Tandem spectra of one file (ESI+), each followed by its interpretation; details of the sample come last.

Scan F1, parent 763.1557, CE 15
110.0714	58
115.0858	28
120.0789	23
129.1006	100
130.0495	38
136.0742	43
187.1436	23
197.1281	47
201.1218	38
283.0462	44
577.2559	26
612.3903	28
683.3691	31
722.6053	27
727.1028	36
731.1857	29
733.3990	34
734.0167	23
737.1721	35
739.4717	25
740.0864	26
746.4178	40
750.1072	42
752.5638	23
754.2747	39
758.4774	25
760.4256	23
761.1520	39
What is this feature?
Low-mass fragments fit 130.0495 C5H8NO3+, 115.0858 C5H11N2O+. The spectrum may be mixed. Observed at 14.8 min.

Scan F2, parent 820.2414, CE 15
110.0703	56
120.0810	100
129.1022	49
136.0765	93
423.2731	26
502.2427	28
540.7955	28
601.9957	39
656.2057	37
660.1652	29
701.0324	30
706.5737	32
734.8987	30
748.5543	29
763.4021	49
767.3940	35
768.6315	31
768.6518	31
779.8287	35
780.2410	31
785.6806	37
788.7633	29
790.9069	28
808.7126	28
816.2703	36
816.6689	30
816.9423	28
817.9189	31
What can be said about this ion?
Low-mass fragments fit 136.0765 C8H10NO+, 120.0810 C8H10N+. The spectrum may be mixed. Observed at 15.0 min.

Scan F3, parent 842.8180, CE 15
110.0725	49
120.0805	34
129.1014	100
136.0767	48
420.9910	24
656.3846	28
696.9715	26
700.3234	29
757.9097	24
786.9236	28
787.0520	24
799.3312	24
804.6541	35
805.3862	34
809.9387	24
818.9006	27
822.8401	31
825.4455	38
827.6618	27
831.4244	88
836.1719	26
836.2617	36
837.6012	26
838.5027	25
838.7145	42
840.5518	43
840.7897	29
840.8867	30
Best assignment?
Low-mass fragments fit 136.0767 C8H10NO+, 120.0805 C8H10N+. The spectrum may be mixed. Observed at 14.8 min.

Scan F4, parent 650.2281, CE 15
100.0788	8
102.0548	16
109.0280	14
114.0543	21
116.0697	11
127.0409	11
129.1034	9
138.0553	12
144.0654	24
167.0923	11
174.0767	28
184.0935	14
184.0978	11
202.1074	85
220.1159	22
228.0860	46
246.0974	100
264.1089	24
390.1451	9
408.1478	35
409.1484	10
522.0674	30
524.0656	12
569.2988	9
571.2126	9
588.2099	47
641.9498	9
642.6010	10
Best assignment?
Low-mass fragments fit 144.0654 C6H10NO3+, 138.0553 C7H8NO2+, 114.0543 C5H8NO2+, 102.0548 C4H8NO2+. The spectrum may be mixed. Observed at 14.7 min.

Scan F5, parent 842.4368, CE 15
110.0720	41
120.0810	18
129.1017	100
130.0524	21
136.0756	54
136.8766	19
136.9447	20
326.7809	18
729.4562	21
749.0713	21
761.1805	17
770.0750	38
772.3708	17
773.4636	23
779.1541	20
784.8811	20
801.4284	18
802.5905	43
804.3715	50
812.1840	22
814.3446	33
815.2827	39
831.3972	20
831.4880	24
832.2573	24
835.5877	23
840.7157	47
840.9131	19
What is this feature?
Low-mass fragments fit 120.0810 C8H10N+. The spectrum may be mixed. Observed at 14.7 min.

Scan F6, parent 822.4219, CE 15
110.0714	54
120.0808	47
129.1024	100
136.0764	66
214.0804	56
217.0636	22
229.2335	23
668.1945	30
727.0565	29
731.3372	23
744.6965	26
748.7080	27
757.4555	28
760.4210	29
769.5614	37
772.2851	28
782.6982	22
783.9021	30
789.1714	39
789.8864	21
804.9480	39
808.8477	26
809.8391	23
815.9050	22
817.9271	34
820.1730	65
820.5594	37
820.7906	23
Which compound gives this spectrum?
Low-mass fragments fit 136.0764 C8H10NO+, 129.1024 C6H13N2O+, 120.0808 C8H10N+. The spectrum may be mixed. Observed at 14.6 min.

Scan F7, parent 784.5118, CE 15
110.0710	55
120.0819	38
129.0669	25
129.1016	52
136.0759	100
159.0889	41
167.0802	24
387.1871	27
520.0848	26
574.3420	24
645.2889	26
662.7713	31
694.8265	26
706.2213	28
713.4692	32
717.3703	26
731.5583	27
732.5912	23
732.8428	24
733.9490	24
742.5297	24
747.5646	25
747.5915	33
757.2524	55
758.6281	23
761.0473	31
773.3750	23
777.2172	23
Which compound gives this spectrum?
Low-mass fragments fit 136.0759 C8H10NO+, 110.0710 C5H8N3+. The spectrum may be mixed. Observed at 14.7 min.

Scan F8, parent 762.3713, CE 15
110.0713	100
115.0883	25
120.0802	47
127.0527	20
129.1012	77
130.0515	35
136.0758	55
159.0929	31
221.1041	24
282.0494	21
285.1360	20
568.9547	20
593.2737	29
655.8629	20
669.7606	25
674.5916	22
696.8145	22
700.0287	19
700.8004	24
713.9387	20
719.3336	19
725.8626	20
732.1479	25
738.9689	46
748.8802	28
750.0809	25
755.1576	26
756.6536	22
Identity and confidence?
Low-mass fragments fit 136.0758 C8H10NO+, 120.0802 C8H10N+, 110.0713 C5H8N3+. The spectrum may be mixed. Observed at 14.4 min.

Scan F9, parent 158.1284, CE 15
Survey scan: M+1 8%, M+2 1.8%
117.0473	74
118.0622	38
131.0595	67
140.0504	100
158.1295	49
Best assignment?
Ion formula C7H16N3O+; adduct and structure open. May be an in-source fragment. Some main peaks are unassigned, so the spectrum may be mixed. Observed at 14.9 min.

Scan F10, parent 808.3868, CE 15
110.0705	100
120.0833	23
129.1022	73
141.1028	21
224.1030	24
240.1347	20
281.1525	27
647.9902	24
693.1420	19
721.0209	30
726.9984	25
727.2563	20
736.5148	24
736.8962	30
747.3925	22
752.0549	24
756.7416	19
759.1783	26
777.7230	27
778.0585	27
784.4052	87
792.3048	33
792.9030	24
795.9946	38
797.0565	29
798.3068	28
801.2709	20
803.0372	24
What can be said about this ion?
Low-mass fragments fit 141.1028 C7H13N2O+, 110.0705 C5H8N3+. The spectrum may be mixed. Observed at 14.4 min.

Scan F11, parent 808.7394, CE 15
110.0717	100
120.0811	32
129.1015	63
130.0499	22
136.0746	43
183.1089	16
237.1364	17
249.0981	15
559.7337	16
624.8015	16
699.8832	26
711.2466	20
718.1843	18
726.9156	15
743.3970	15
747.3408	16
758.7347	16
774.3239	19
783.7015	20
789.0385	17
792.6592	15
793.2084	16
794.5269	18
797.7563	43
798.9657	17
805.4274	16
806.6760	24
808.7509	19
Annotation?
Low-mass fragments fit 130.0499 C5H8NO3+, 120.0811 C8H10N+. The spectrum may be mixed. Observed at 14.6 min.

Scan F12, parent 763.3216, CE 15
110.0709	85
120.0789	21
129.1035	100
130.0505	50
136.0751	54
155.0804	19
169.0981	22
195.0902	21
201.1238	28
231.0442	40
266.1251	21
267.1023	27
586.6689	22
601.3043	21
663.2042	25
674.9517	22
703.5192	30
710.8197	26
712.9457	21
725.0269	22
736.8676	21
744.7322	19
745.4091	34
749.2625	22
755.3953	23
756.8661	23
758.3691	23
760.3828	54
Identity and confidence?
Low-mass fragments fit 130.0505 C5H8NO3+, 110.0709 C5H8N3+. The spectrum may be mixed. Observed at 14.7 min.

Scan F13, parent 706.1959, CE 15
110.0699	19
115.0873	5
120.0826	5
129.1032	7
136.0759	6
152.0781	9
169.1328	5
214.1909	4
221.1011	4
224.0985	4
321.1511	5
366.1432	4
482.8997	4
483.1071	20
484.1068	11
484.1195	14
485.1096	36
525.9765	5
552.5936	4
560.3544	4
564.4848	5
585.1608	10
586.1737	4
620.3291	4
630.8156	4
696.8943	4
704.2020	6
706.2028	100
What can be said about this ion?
Low-mass fragments fit 136.0759 C8H10NO+, 129.1032 C6H13N2O+, 115.0873 C5H11N2O+. The spectrum may be mixed. Observed at 14.5 min.

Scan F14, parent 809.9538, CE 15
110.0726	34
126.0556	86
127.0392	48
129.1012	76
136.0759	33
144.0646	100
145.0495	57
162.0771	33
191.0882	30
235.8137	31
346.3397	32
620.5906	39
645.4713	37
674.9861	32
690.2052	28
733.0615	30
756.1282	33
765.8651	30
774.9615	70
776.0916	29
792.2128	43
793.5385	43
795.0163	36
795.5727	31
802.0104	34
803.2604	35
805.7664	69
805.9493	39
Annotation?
Low-mass fragments fit 136.0759 C8H10NO+, 127.0392 C6H7O3+, 126.0556 C6H8NO2+. The spectrum may be mixed. Observed at 14.8 min.

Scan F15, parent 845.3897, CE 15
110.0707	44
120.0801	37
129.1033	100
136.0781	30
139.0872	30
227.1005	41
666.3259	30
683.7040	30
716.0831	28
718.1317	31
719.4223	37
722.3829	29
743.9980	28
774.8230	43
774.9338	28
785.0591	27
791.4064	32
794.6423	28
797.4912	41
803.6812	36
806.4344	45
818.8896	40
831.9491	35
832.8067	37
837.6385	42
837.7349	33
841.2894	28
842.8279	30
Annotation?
Low-mass fragments fit 139.0872 C7H11N2O+, 120.0801 C8H10N+, 110.0707 C5H8N3+. The spectrum may be mixed. Observed at 14.5 min.

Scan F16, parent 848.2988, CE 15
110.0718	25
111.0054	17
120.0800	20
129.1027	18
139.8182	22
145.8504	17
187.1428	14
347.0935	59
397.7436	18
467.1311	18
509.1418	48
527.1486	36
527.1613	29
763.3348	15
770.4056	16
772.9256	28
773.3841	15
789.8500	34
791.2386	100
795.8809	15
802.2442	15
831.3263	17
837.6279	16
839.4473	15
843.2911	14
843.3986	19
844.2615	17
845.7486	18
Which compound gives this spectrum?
Low-mass fragments fit 129.1027 C6H13N2O+, 120.0800 C8H10N+. The spectrum may be mixed. Observed at 14.6 min.

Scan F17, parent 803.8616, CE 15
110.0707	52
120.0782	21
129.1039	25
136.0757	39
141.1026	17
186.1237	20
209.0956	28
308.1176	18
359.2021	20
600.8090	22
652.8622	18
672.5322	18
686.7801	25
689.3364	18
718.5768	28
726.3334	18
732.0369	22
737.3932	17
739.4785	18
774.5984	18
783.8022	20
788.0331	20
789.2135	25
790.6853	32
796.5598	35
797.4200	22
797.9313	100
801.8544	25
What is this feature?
Low-mass fragments fit 141.1026 C7H13N2O+, 110.0707 C5H8N3+. The spectrum may be mixed. Observed at 14.7 min.

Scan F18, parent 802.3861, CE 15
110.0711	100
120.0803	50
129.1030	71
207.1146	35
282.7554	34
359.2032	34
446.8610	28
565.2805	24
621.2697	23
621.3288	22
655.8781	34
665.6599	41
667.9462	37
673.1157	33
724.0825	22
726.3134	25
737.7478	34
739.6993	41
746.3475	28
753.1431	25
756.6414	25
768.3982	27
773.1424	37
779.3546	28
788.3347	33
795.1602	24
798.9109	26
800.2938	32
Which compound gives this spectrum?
Low-mass fragments fit 129.1030 C6H13N2O+, 120.0803 C8H10N+, 110.0711 C5H8N3+. The spectrum may be mixed. Observed at 14.8 min.

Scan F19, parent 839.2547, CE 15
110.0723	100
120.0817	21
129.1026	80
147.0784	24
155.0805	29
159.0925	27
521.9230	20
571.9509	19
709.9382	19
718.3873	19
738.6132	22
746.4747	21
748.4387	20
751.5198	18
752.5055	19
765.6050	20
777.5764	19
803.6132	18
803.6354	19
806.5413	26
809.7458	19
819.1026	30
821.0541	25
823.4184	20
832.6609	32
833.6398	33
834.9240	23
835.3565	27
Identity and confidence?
Low-mass fragments fit 129.1026 C6H13N2O+, 120.0817 C8H10N+. The spectrum may be mixed. Observed at 14.5 min.

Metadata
Mass spectrometer: Waters SYNAPT G2-S
